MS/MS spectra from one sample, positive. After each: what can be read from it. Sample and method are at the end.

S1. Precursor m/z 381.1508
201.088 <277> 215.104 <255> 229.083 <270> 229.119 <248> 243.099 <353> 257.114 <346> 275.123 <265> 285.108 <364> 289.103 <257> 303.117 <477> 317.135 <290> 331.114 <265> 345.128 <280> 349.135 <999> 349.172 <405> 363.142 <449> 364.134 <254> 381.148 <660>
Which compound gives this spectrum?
C19H25O8+; most likely C19H24O8 as [M+H]+. No structure assigned. (p = 0.82). Elutes at 3.8 min.
Peak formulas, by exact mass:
381.148 = precursor
345.128 = C19H21O6+ (2 H2O lost)
331.114 = C18H19O6+ (CH6O2 lost)
317.135 = C18H21O5+ (CH2O2 + H2O lost)
289.103 = C16H17O5+ (C3H8O3 lost)
285.108 = C17H17O4+ (C2H8O4 lost)
257.114 = C16H17O3+
243.099 = C15H15O3+
229.119 = C15H17O2+
229.083 = C14H13O3+
215.104 = C14H15O2+
201.088 = C13H13O2+

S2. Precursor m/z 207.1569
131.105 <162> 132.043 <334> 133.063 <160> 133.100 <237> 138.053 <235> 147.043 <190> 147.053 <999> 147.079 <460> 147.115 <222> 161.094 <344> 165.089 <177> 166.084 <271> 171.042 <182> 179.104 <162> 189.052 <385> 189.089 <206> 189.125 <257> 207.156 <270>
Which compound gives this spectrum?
Best ion formula, uncertain: C10H23O4+. This spectrum alone may not be enough to confirm it. Some main peaks are unassigned, so the spectrum may be mixed. Elutes at 3.9 min.

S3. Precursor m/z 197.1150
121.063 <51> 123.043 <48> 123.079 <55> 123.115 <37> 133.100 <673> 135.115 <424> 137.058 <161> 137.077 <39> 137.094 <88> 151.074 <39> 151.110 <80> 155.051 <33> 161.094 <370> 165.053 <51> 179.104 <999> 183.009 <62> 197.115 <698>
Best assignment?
[M+H]+ of C11H16O3, probably Loliolide, CC1(C)CC(O)CC2(C)OC(=O)C=C12. (p = 0.85). Elutes at 3.9 min.
Chance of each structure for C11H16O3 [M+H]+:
Loliolide, CC1(C)CC(O)CC2(C)OC(=O)C=C12 (0.85)
not listed (0.15)
Peak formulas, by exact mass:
197.115 = precursor
179.104 = C11H15O2+ (H2O lost)
161.094 = C11H13O+ (2 H2O lost)
151.110 = C10H15O+ (CH2O2 lost)
137.094 = C9H13O+ (C2H4O2 lost)
137.058 = C8H9O2+ (C3H8O lost)
135.115 = C10H15+ (CH2O3 lost)
133.100 = C10H13+ (CH2O2 + H2O lost)
123.079 = C8H11O+ (C3H6O2 lost)
123.043 = C7H7O2+ (C4H10O lost)
121.063 = C8H9O+ (C3H8O2 lost)

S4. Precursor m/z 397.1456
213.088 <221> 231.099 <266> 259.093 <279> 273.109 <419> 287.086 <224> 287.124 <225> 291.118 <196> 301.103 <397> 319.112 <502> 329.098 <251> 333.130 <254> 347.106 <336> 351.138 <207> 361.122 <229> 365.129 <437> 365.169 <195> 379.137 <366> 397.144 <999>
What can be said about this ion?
C19H25O9+; most likely C19H24O9 as [M+H]+. No structure assigned. (p = 0.94). Elutes at 4.0 min.
Peak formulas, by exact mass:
397.144 = precursor
333.130 = C18H21O6+ (CH2O2 + H2O lost)
329.098 = C18H17O6+ (CH8O3 lost)
301.103 = C17H17O5+ (C2H8O4 lost)
287.124 = C17H19O4+
273.109 = C16H17O4+
259.093 = C15H15O4+
231.099 = C14H15O3+
213.088 = C14H13O2+

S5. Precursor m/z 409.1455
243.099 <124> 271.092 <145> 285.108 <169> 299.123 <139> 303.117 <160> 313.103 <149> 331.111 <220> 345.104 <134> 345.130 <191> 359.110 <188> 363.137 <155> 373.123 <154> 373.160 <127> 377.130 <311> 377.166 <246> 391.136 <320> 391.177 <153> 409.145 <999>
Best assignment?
C20H25O9+; most likely C20H24O9 as [M+H]+. No structure assigned. (p = 0.95). Elutes at 4.1 min.
Peak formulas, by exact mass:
409.145 = precursor
373.123 = C20H21O7+ (2 H2O lost)
345.130 = C19H21O6+ (CH2O2 + H2O lost)
313.103 = C18H17O5+ (C2H8O4 lost)
299.123 = C18H19O4+
285.108 = C17H17O4+
271.092 = C16H15O4+
243.099 = C15H15O3+

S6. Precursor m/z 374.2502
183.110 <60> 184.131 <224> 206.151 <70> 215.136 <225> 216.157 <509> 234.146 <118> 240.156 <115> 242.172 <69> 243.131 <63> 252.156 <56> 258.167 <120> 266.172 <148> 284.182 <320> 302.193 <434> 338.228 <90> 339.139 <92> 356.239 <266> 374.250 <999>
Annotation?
Best ion formula, uncertain: C19H36NO6+. (p = 0.84). Elutes at 4.1 min.
Peak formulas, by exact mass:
374.250 = precursor
356.239 = C19H34NO5+ (H2O lost)
338.228 = C19H32NO4+ (2 H2O lost)
302.193 = C15H28NO5+ (C4H8O lost)
284.182 = C15H26NO4+ (C4H10O2 lost)
258.167 = C13H24NO4+
242.172 = C13H24NO3+
240.156 = C13H22NO3+
216.157 = C11H22NO3+
184.131 = C10H18NO2+

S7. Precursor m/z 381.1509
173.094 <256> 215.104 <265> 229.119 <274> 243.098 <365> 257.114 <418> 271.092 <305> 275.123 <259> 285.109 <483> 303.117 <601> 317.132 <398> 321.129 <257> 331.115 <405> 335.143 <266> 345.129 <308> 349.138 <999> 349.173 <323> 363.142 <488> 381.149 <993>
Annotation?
C19H25O8+; most likely C19H24O8 as [M+H]+. No structure assigned. (p = 0.95). Elutes at 4.1 min.
Peak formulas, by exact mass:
381.149 = precursor
345.129 = C19H21O6+ (2 H2O lost)
331.115 = C18H19O6+ (CH6O2 lost)
321.129 = C17H21O6+ (C2H4O2 lost)
285.109 = C17H17O4+ (C2H8O4 lost)
257.114 = C16H17O3+
243.098 = C15H15O3+
229.119 = C15H17O2+
215.104 = C14H15O2+
173.094 = C12H13O+

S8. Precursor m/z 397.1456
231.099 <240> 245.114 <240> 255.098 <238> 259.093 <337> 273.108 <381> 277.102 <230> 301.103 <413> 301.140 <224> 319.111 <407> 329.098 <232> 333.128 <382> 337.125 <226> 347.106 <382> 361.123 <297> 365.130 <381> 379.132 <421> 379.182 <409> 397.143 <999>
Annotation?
C19H25O9+; most likely C19H24O9 as [M+H]+. No structure assigned. (p = 0.95). Elutes at 4.1 min.
Peak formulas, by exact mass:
397.143 = precursor
361.123 = C19H21O7+ (2 H2O lost)
337.125 = C17H21O7+ (C2H4O2 lost)
329.098 = C18H17O6+ (CH8O3 lost)
301.140 = C18H21O4+ (CH4O5 lost)
301.103 = C17H17O5+ (C2H8O4 lost)
273.108 = C16H17O4+
259.093 = C15H15O4+
255.098 = C16H15O3+
245.114 = C15H17O3+
231.099 = C14H15O3+

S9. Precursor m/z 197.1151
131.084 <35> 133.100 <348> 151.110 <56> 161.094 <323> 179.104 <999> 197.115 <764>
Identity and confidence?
Tentatively Loliolide, CC1(C)CC(O)CC2(C)OC(=O)C=C12 (C11H16O3, [M+H]+). (p = 0.60). Elutes at 4.1 min.
Chance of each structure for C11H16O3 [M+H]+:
Loliolide, CC1(C)CC(O)CC2(C)OC(=O)C=C12 (0.60)
1-hydroxy-8-methyl-4-oxatricyclo[4.3.1.13,8]undecan-5-one, CC12CC3CC(O)(CC(C1)C(=O)O3)C2 (0.05)
4-hydroxy-4,8,8-trimethyl-9-oxabicyclo[4.2.1]non-1-en-3-one, CC1(C)CC2CC(C)(O)C(=O)C=C1O2 (0.03)
not listed (0.32)
Peak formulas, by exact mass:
197.115 = precursor
179.104 = C11H15O2+ (H2O lost)
161.094 = C11H13O+ (2 H2O lost)
151.110 = C10H15O+ (CH2O2 lost)
133.100 = C10H13+ (CH2O2 + H2O lost)

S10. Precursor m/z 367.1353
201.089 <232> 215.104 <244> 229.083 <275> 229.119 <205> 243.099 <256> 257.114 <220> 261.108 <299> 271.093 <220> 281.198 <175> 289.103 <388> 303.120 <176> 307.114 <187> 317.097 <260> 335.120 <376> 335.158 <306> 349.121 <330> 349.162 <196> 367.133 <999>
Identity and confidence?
C18H23O8+; most likely C18H22O8 as [M+H]+. No structure assigned. (p = 0.94). Elutes at 4.2 min.
Peak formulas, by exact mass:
367.133 = precursor
307.114 = C16H19O6+ (C2H4O2 lost)
303.120 = C17H19O5+ (CH2O2 + H2O lost)
271.093 = C16H15O4+ (C2H8O4 lost)
261.108 = C15H17O4+
257.114 = C16H17O3+
243.099 = C15H15O3+
229.119 = C15H17O2+
229.083 = C14H13O3+
215.104 = C14H15O2+
201.089 = C13H13O2+

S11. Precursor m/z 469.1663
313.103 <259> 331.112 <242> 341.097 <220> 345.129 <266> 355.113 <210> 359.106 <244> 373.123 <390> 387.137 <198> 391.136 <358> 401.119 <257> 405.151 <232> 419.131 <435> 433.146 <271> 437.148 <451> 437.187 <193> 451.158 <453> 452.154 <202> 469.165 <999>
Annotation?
Best ion formula, uncertain: C22H29O11+. Elutes at 4.2 min.

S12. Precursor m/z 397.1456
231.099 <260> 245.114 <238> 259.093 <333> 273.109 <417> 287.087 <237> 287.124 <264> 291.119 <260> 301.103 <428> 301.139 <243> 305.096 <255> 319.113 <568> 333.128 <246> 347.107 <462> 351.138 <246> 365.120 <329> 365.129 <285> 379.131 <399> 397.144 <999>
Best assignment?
C19H25O9+; most likely C19H24O9 as [M+H]+. No structure assigned. (p = 0.96). Elutes at 4.2 min.
Peak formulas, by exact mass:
397.144 = precursor
301.139 = C18H21O4+ (CH4O5 lost)
301.103 = C17H17O5+ (C2H8O4 lost)
291.119 = C16H19O5+
287.124 = C17H19O4+
287.087 = C16H15O5+
273.109 = C16H17O4+
259.093 = C15H15O4+
245.114 = C15H17O3+
231.099 = C14H15O3+

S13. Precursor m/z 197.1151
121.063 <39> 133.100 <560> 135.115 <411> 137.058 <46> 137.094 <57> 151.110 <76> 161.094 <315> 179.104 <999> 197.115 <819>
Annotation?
[M+H]+ of C11H16O3, probably Loliolide, CC1(C)CC(O)CC2(C)OC(=O)C=C12. Likely class: Benzofurans. (p = 0.82). Elutes at 4.3 min.
Chance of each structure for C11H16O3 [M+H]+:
Loliolide, CC1(C)CC(O)CC2(C)OC(=O)C=C12 (0.82)
not listed (0.18)
Peak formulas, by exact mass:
197.115 = precursor
179.104 = C11H15O2+ (H2O lost)
161.094 = C11H13O+ (2 H2O lost)
151.110 = C10H15O+ (CH2O2 lost)
137.094 = C9H13O+ (C2H4O2 lost)
137.058 = C8H9O2+ (C3H8O lost)
135.115 = C10H15+ (CH2O3 lost)
133.100 = C10H13+ (CH2O2 + H2O lost)

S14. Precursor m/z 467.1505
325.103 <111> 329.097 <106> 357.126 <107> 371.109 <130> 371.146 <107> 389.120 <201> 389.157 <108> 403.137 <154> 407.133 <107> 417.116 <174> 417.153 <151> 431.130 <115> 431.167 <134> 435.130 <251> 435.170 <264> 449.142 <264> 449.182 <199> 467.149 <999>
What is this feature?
Best ion formula, uncertain: C22H27O11+. Another ion of the same compound would help confirm this. Elutes at 4.3 min.

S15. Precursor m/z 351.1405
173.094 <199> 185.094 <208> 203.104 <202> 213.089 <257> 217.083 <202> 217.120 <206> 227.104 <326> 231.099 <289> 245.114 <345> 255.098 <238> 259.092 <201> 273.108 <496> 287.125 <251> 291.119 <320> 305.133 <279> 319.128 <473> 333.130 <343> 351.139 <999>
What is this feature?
C18H23O7+; most likely C18H22O7 as [M+H]+. No structure assigned. (p = 0.84). Elutes at 4.3 min.
Peak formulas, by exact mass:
351.139 = precursor
333.130 = C18H21O6+ (H2O lost)
291.119 = C16H19O5+ (C2H4O2 lost)
287.125 = C17H19O4+ (CH2O2 + H2O lost)
273.108 = C16H17O4+ (C2H6O3 lost)
255.098 = C16H15O3+ (C2H8O4 lost)
245.114 = C15H17O3+
231.099 = C14H15O3+
227.104 = C15H15O2+
217.120 = C14H17O2+
217.083 = C13H13O3+
213.089 = C14H13O2+
203.104 = C13H15O2+
185.094 = C13H13O+
173.094 = C12H13O+

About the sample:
Listed for the study as a whole: Synechococcus, environmental samples
Acquired on: Orbitrap Fusion
Preparation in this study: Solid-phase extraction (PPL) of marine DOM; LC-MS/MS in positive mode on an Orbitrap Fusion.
Material: algal extract diluted in marine DOM
Method: positive mode MS2, Orbitrap Fusion
Project: DOM Interlab-LCMS 2021 - lab20
Keywords: DOM, Inter-Lab study
